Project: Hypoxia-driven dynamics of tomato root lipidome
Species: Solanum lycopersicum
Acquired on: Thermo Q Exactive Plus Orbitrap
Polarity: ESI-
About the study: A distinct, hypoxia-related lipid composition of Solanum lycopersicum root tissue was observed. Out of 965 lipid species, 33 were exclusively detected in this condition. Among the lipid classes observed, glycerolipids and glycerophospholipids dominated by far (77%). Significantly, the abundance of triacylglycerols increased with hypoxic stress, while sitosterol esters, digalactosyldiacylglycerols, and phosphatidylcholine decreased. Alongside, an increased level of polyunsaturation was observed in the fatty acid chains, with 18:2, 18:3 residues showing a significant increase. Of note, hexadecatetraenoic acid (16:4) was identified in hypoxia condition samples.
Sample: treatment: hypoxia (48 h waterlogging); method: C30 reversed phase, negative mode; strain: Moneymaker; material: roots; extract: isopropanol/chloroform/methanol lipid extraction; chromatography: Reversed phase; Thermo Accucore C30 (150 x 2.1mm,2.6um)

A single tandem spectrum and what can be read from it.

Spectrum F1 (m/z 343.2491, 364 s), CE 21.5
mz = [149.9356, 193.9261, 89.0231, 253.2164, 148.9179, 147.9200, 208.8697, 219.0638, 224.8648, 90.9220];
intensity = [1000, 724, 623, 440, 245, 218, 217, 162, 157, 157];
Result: Tentative composition C19H35O5-. Some main peaks are unassigned, so the spectrum may be mixed. The spectrum may be mixed.
